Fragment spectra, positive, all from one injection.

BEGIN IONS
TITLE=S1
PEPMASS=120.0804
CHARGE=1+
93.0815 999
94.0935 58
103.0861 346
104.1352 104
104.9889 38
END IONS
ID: Best ion formula, uncertain: C8H10N+. A better scan would help confirm this. Some main peaks are unassigned, so the spectrum may be mixed. Elutes at 8.1 min.

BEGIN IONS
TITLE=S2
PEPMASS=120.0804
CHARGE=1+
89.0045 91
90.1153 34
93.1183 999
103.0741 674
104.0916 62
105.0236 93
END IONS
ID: Best ion formula, uncertain: C8H10N+. A better scan would help confirm this. Some main peaks are unassigned, so the spectrum may be mixed. Elutes at 8.1 min.

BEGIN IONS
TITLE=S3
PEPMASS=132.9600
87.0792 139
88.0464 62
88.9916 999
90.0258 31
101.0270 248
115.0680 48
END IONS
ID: Likely inorganic or metal-containing ion. A better scan would help confirm this. Estimated probability 0.78. Elutes at 8.1 min.

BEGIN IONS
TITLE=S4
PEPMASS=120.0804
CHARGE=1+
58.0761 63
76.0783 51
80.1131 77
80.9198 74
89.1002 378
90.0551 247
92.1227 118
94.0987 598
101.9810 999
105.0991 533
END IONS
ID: Best ion formula, uncertain: C8H10N+. A better scan would help confirm this. Some main peaks are unassigned, so the spectrum may be mixed. Elutes at 8.1 min.

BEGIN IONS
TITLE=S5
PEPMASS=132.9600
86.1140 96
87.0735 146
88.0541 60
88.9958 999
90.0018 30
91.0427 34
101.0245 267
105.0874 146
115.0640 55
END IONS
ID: Likely inorganic or metal-containing ion. A better scan would help confirm this. Estimated probability 0.78. Elutes at 8.2 min.

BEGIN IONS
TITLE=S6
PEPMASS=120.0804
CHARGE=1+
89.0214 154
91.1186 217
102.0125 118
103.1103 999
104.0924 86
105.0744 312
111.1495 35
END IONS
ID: Best ion formula, uncertain: C8H10N+. A better scan would help confirm this. Some main peaks are unassigned, so the spectrum may be mixed. Elutes at 8.2 min.

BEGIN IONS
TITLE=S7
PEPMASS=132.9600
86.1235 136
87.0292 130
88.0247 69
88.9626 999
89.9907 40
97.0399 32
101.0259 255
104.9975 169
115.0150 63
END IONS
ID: Likely inorganic or metal-containing ion. A better scan would help confirm this. Estimated probability 0.78. Elutes at 8.2 min.

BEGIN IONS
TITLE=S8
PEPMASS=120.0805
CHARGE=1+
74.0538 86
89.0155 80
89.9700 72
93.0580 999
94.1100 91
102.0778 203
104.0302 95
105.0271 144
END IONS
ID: Best ion formula, uncertain: C8H10N+. A better scan would help confirm this. Estimated probability 0.87. Elutes at 8.2 min.

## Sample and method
Organism or sample type: Homo sapiens
Acquired on: LTQ Orbitrap Velos (Thermo Scientific)
Material: maternal plasma
Study: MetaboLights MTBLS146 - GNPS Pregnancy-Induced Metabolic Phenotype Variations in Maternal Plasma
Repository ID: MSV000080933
